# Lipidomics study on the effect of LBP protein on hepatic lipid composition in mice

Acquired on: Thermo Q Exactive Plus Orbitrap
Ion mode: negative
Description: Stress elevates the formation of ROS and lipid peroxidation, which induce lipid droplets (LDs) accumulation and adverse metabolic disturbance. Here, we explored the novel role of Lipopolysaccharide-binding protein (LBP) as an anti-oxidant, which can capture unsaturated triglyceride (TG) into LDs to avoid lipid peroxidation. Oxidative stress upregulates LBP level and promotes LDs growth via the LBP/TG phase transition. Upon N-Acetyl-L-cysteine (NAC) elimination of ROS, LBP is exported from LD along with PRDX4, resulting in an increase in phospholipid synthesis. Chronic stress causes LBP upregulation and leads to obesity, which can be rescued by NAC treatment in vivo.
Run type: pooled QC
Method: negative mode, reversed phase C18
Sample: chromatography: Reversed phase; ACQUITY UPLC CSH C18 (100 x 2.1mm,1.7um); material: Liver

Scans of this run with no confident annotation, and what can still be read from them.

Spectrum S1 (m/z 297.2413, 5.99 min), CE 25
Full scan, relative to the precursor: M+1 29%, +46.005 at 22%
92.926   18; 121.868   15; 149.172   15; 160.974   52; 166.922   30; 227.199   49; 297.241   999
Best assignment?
Best ion formula, uncertain: C18H33O3-. A better scan would help confirm this.

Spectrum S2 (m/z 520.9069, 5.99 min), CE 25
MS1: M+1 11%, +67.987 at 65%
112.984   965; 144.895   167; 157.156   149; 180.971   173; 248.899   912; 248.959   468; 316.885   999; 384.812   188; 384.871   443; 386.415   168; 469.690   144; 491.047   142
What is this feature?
Likely inorganic or metal-containing ion.

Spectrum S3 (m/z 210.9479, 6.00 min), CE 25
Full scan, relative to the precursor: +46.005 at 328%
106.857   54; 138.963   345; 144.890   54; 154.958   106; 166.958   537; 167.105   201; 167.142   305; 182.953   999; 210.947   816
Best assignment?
Likely inorganic or metal-containing ion.

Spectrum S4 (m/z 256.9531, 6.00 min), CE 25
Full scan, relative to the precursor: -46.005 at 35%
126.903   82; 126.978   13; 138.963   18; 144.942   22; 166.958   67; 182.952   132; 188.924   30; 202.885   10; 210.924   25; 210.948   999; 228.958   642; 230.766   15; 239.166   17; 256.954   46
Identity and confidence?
Likely inorganic or metal-containing ion.

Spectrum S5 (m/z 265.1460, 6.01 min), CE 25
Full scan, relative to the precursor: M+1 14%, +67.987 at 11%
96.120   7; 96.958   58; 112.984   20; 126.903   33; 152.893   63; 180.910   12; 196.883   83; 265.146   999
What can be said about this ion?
Likely inorganic or metal-containing ion.

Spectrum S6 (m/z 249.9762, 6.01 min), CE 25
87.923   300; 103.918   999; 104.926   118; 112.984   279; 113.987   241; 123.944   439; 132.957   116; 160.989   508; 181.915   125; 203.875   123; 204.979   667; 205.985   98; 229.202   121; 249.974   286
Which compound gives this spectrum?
Likely inorganic or metal-containing ion.

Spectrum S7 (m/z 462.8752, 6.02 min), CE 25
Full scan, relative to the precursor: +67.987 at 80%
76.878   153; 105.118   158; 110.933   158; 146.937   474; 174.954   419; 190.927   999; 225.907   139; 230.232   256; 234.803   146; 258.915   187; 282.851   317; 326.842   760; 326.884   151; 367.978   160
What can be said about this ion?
Likely inorganic or metal-containing ion.

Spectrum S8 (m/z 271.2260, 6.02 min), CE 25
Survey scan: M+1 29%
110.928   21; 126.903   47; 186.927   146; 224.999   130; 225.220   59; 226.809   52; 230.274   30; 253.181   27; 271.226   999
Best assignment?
Best ion formula, uncertain: C16H31O3-.

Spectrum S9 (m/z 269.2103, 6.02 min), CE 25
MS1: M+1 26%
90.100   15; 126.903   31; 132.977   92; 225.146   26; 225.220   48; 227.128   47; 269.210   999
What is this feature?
Ion formula C16H29O3-; adduct and structure open. A better scan would help confirm this.

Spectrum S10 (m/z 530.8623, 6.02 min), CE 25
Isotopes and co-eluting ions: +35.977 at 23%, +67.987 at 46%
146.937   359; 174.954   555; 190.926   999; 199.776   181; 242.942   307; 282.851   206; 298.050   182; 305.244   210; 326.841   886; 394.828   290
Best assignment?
Likely inorganic or metal-containing ion.

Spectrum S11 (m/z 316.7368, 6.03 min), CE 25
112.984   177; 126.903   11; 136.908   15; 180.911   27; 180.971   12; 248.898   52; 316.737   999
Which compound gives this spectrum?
Likely inorganic or metal-containing ion.

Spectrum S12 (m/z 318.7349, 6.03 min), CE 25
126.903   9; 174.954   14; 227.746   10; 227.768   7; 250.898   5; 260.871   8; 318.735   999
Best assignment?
Likely inorganic or metal-containing ion. A better scan would help confirm this.

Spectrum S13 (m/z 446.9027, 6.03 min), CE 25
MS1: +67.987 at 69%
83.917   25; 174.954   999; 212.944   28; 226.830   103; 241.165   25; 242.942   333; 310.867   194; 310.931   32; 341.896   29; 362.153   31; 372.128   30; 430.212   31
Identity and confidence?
Likely inorganic or metal-containing ion.

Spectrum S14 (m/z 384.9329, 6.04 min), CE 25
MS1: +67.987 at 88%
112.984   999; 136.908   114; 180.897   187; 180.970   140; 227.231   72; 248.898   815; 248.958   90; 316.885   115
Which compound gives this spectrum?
Likely inorganic or metal-containing ion.

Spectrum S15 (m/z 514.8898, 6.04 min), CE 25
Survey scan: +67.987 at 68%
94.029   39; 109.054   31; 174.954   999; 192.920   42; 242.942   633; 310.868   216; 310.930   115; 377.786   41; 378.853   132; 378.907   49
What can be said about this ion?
Likely inorganic or metal-containing ion.

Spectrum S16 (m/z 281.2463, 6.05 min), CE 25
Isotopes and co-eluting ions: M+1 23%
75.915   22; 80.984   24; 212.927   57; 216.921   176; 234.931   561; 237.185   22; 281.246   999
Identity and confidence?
Likely inorganic or metal-containing ion.

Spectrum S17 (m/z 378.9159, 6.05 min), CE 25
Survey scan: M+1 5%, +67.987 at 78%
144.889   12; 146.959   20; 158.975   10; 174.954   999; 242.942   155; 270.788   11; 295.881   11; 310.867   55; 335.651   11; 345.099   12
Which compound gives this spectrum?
Likely inorganic or metal-containing ion.

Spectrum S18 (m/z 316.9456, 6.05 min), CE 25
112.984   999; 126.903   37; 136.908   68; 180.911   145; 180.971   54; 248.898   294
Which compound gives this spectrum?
Likely inorganic or metal-containing ion. The spectrum may be mixed.

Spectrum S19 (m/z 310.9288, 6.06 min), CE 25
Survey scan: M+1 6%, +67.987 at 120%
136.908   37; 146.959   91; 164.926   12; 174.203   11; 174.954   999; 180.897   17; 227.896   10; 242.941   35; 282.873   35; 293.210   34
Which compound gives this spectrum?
Likely inorganic or metal-containing ion.
